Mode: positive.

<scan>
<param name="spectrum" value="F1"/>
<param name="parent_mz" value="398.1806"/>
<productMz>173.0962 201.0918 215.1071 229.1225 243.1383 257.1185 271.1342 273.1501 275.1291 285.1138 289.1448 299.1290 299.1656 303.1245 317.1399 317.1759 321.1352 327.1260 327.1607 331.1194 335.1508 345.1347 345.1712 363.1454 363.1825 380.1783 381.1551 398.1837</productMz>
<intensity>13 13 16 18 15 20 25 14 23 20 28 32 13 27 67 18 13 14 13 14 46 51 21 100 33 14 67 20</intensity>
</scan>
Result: Ion C19H28NO8+, likely [M+NH4]+ of C19H24O8; structure open. Elutes at 315 s.

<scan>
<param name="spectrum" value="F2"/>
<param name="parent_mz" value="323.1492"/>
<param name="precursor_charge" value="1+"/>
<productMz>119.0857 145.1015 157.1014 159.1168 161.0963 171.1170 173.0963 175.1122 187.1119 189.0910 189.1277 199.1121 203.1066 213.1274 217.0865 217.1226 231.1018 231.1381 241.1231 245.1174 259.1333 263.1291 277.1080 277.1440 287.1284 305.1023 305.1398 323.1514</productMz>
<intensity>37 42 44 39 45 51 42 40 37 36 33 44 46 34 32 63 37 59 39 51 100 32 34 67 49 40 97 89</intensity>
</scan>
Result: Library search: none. No confident formula. Neutral losses: H2O to 305.1398, 2 H2O to 287.1284, CH2O2 to 277.1440, CH2O2 + H2O to 259.1333. Fragments with one fitting formula: 171.1170 C13H15+, 159.1168 C12H15+, 157.1014 C12H13+, 145.1015 C11H13+, 119.0857 C9H11+. Elutes at 320 s.

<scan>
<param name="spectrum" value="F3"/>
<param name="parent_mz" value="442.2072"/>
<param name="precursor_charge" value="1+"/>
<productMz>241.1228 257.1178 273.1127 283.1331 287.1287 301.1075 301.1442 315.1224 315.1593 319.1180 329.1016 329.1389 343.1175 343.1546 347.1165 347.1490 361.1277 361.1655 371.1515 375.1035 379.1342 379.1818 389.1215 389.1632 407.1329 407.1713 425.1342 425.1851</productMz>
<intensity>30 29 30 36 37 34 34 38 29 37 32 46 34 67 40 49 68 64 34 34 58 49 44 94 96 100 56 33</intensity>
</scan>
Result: Ion formula C21H32NO9+; adduct and structure open. A better scan would help confirm this. Elutes at 304 s.

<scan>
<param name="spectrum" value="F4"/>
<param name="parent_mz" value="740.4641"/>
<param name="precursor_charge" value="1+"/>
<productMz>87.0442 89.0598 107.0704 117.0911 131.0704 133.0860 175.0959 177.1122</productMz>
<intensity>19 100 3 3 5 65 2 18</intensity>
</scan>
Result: Likely HO-PEG16-OH, OCCOCCOCCOCCOCCOCCOCCOCCOCCOCCOCCOCCOCCOCCOCCOCCO (C32H66O17, [M+NH4]+). Class: Organooxygen compounds. Elutes at 302 s.
Ranked candidates for C32H66O17 [M+NH4]+: HO-PEG16-OH, OCCOCCOCCOCCOCCOCCOCCOCCOCCOCCOCCOCCOCCOCCOCCOCCO, p=0.84 | something else, p=0.16
Annotated peaks: 177.1122 = C8H17O4+ (piece *CCOCCOCCOCCO) | 133.0860 = C6H13O3+ (piece *CCOCCOCCO) | 131.0704 = C6H11O3+ | 89.0598 = C4H9O2+ (piece *CCOCCO) | 87.0442 = C4H7O2+

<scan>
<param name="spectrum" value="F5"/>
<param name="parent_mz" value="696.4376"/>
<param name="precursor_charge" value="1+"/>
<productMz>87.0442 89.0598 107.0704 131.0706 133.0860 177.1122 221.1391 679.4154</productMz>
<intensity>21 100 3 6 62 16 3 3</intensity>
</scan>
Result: Likely HO-PEG15-OH, OCCOCCOCCOCCOCCOCCOCCOCCOCCOCCOCCOCCOCCOCCOCCO (C30H62O16, [M+NH4]+). Class: Organooxygen compounds. Elutes at 295 s.
Ranked candidates for C30H62O16 [M+NH4]+: HO-PEG15-OH, OCCOCCOCCOCCOCCOCCOCCOCCOCCOCCOCCOCCOCCOCCOCCO, p=0.89 | something else, p=0.11
Annotated peaks: 177.1122 = C8H17O4+ (piece *CCOCCOCCOCCO) | 133.0860 = C6H13O3+ (piece *CCOCCOCCO) | 131.0706 = C6H11O3+ | 89.0598 = C4H9O2+ (piece *CCOCCO) | 87.0442 = C4H7O2+

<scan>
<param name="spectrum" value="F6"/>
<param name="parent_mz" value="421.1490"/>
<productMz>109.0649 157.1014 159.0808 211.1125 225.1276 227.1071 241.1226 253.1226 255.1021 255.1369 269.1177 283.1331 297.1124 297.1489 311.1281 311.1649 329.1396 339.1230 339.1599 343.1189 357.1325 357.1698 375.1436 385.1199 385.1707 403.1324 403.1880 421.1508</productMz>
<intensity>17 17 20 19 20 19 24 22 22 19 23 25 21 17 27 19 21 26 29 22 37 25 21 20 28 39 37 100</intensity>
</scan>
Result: Ion formula C21H25O9+; adduct and structure open. Elutes at 293 s.
Annotated peaks: 421.1508 = precursor | 375.1436 = C20H23O7+ (loss of CH2O2) | 357.1325 = C20H21O6+ (loss of CH2O2 + H2O) | 343.1189 = C19H19O6+ (loss of C2H6O3) | 339.1230 = C20H19O5+ (loss of CH6O4) | 329.1396 = C19H21O5+ (loss of C2H4O4) | 311.1281 = C19H19O4+ | 297.1489 = C19H21O3+ | 297.1124 = C18H17O4+ | 283.1331 = C18H19O3+ | 269.1177 = C17H17O3+ | 255.1021 = C16H15O3+ | 253.1226 = C17H17O2+ | 241.1226 = C16H17O2+ | 227.1071 = C15H15O2+ | 225.1276 = C16H17O+ | 211.1125 = C15H15O+ | 159.0808 = C11H11O+ | 157.1014 = C12H13+ | 109.0649 = C7H9O+

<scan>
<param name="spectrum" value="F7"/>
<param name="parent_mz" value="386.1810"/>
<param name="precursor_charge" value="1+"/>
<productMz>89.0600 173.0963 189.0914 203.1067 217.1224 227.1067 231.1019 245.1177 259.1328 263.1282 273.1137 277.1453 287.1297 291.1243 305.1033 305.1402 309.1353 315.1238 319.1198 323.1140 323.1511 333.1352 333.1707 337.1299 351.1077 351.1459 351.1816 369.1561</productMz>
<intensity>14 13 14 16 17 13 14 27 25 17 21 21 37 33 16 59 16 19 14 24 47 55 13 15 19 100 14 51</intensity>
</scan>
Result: Ion C18H28NO8+, likely [M+NH4]+ of C18H24O8; structure open. Elutes at 305 s.

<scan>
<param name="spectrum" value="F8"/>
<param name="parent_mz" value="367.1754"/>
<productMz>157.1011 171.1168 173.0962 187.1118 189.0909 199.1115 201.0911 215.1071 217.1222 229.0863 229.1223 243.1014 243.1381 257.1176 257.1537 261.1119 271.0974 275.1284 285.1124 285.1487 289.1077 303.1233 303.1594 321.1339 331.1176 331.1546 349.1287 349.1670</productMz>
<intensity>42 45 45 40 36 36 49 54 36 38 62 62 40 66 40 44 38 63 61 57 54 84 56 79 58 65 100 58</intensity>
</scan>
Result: Ion C19H27O7+, likely [M+H]+ of C19H26O7; structure open. Elutes at 303 s.
Annotated peaks: 331.1546 = C19H23O5+ (loss of 2 H2O) | 321.1339 = C17H21O6+ (loss of C2H6O) | 303.1594 = C18H23O4+ (loss of CH2O2 + H2O) | 303.1233 = C17H19O5+ (loss of C2H8O2) | 289.1077 = C16H17O5+ (loss of C3H10O2) | 285.1487 = C18H21O3+ (loss of CH6O4) | 285.1124 = C17H17O4+ (loss of C2H10O3) | 275.1284 = C16H19O4+ (loss of C3H8O3) | 271.0974 = C16H15O4+ (loss of C3H12O3) | 261.1119 = C15H17O4+ | 257.1537 = C17H21O2+ | 257.1176 = C16H17O3+ | 243.1381 = C16H19O2+ | 229.1223 = C15H17O2+ | 217.1222 = C14H17O2+ | 215.1071 = C14H15O2+ | 201.0911 = C13H13O2+ | 199.1115 = C14H15O+ | 189.0909 = C12H13O2+ | 187.1118 = C13H15O+ | 173.0962 = C12H13O+ | 171.1168 = C13H15+ | 157.1011 = C12H13+

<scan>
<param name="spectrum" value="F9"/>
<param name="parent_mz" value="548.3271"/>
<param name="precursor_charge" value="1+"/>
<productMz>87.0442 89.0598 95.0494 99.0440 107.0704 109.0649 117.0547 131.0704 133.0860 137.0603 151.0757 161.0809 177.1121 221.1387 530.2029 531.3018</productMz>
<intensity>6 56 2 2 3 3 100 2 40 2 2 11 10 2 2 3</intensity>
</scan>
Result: Likely COC(=O)COCCOCCOCCOCCOCCOCCOCCOCCOCCOCCO (C23H46O13, [M+NH4]+). Class: Carboxylic acids and derivatives. Elutes at 300 s.
Ranked candidates for C23H46O13 [M+NH4]+: COC(=O)COCCOCCOCCOCCOCCOCCOCCOCCOCCOCCO, p=0.72 | O=C(O)CCOCCOCCOCCOCCOCCOCCOCCOCCOCCOCCO, p=0.04 | something else, p=0.24
Annotated peaks: 177.1121 = C8H17O4+ (piece *CCOCCOCCOCCO) | 161.0809 = C7H13O4+ | 133.0860 = C6H13O3+ (piece *CCOCCOCCO) | 117.0547 = C5H9O3+ | 89.0598 = C4H9O2+ (piece *CCOCCO) | 87.0442 = C4H7O2+

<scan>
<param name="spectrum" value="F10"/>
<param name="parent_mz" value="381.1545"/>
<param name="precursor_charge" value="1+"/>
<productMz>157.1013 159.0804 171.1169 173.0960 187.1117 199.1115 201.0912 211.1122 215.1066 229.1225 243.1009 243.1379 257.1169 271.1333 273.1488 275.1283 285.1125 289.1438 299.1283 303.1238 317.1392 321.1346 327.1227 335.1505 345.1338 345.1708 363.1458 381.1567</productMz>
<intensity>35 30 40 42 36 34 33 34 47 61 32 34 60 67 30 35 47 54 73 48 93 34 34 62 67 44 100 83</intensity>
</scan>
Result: Ion C19H25O8+, likely [M+H]+ of C19H24O8; structure open. Elutes at 303 s.
Annotated peaks: 381.1567 = precursor | 345.1338 = C19H21O6+ (loss of 2 H2O) | 327.1227 = C19H19O5+ (loss of 3 H2O) | 317.1392 = C18H21O5+ (loss of CH2O2 + H2O) | 303.1238 = C17H19O5+ (loss of C2H6O3) | 299.1283 = C18H19O4+ (loss of CH6O4) | 289.1438 = C17H21O4+ (loss of C2H4O4) | 285.1125 = C17H17O4+ (loss of C2H8O4) | 275.1283 = C16H19O4+ | 273.1488 = C17H21O3+ | 271.1333 = C17H19O3+ | 257.1169 = C16H17O3+ | 243.1379 = C16H19O2+ | 243.1009 = C15H15O3+ | 229.1225 = C15H17O2+ | 215.1066 = C14H15O2+ | 211.1122 = C15H15O+ | 201.0912 = C13H13O2+ | 199.1115 = C14H15O+ | 187.1117 = C13H15O+ | 173.0960 = C12H13O+ | 171.1169 = C13H15+ | 159.0804 = C11H11O+ | 157.1013 = C12H13+

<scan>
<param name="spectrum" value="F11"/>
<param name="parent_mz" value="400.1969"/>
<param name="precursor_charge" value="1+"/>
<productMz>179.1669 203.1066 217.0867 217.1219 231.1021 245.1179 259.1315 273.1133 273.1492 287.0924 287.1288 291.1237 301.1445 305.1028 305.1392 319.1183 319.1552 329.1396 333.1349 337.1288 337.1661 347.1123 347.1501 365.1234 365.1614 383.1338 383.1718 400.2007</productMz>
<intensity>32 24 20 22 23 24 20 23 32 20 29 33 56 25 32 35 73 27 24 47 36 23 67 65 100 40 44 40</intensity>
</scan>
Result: Ion formula C19H30NO8+; adduct and structure open. Elutes at 316 s.
Annotated peaks: 400.2007 = precursor | 347.1501 = C19H23O6+ (loss of 2 H2O + NH3) | 337.1288 = C17H21O7+ (loss of C2H9NO) | 329.1396 = C19H21O5+ (loss of H9NO3) | 319.1552 = C18H23O5+ (loss of CH7NO3) | 319.1183 = C17H19O6+ (loss of C2H11NO2) | 305.1392 = C17H21O5+ (loss of C2H9NO3) | 305.1028 = C16H17O6+ (loss of C3H13NO2) | 301.1445 = C18H21O4+ (loss of CH9NO4) | 291.1237 = C16H19O5+ | 287.1288 = C17H19O4+ | 287.0924 = C16H15O5+ | 273.1492 = C17H21O3+ | 273.1133 = C16H17O4+ | 217.1219 = C14H17O2+ | 217.0867 = C13H13O3+ | 203.1066 = C13H15O2+

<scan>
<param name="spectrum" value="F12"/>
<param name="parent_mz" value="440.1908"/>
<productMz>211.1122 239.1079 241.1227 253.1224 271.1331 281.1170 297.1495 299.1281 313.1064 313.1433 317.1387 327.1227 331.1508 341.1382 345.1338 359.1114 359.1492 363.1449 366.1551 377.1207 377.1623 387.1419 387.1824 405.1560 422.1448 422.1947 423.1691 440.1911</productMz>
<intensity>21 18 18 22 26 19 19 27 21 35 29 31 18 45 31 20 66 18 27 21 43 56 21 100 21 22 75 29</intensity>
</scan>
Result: Ion formula C21H30NO9+; adduct and structure open. Elutes at 303 s.
Annotated peaks: 440.1911 = precursor | 366.1551 = C18H24NO7+ (loss of C3H6O2) | 363.1449 = C19H23O7+ (loss of C2H7NO2) | 359.1492 = C20H23O6+ (loss of CH7NO3) | 345.1338 = C19H21O6+ (loss of C2H9NO3) | 341.1382 = C20H21O5+ (loss of CH9NO4) | 327.1227 = C19H19O5+ | 317.1387 = C18H21O5+ | 313.1433 = C19H21O4+ | 313.1064 = C18H17O5+ | 299.1281 = C18H19O4+ | 297.1495 = C19H21O3+ | 281.1170 = C18H17O3+ | 271.1331 = C17H19O3+ | 241.1227 = C16H17O2+ | 211.1122 = C15H15O+

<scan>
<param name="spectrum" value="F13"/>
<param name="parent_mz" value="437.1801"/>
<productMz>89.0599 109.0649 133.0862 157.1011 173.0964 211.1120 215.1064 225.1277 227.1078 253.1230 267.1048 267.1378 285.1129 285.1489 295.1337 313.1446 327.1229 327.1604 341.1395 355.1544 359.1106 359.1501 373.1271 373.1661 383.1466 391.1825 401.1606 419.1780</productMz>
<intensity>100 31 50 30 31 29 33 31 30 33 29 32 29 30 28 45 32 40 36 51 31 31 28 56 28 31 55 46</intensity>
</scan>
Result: Ion C22H29O9+, likely [M+H]+ of C22H28O9; structure open. A better scan would help confirm this. Elutes at 318 s.
Annotated peaks: 401.1606 = C22H25O7+ (loss of 2 H2O) | 359.1501 = C20H23O6+ (loss of C2H6O3) | 355.1544 = C21H23O5+ (loss of CH6O4) | 341.1395 = C20H21O5+ (loss of C2H8O4) | 327.1229 = C19H19O5+ | 313.1446 = C19H21O4+ | 295.1337 = C19H19O3+ | 285.1489 = C18H21O3+ | 285.1129 = C17H17O4+ | 267.1378 = C18H19O2+ | 253.1230 = C17H17O2+ | 227.1078 = C15H15O2+ | 225.1277 = C16H17O+ | 215.1064 = C14H15O2+ | 211.1120 = C15H15O+ | 173.0964 = C12H13O+ | 157.1011 = C12H13+ | 133.0862 = C6H13O3+ | 109.0649 = C7H9O+ | 89.0599 = C4H9O2+

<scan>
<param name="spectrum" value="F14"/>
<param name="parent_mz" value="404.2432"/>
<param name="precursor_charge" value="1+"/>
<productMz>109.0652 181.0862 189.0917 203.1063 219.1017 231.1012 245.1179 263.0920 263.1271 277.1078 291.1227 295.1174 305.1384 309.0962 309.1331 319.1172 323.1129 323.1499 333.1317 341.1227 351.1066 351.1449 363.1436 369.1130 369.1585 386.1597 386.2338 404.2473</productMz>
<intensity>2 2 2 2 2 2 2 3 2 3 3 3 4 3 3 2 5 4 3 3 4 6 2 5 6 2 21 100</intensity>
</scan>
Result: Likely calcium adduct ion: CaC15H39N3O5Na+. Elutes at 294 s.

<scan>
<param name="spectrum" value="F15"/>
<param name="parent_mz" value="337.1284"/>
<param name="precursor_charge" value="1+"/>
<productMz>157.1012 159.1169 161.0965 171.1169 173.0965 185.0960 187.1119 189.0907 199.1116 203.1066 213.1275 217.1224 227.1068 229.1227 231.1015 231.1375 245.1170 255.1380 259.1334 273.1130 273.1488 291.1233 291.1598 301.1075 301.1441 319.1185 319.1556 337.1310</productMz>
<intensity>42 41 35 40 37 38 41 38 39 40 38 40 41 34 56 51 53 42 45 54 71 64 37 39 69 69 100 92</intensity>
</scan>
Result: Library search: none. No confident formula. Neutral losses: H2O to 319.1185, 2 H2O to 301.1075, CH2O2 to 291.1233, CH2O2 + H2O to 273.1130. Fragments with one fitting formula: 171.1169 C13H15+, 159.1169 C12H15+, 157.1012 C12H13+. Elutes at 304 s.

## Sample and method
Source given for the study: environmental samples
MS platform: Q Exactive
Study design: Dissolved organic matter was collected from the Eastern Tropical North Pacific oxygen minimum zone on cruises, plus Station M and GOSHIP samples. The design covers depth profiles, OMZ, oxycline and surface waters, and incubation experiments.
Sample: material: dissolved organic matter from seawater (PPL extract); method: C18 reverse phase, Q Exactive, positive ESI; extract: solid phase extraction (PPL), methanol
Data set: Lab ETNP 2017 and 2018
Keywords: DOM, marine metabolomes
MassIVE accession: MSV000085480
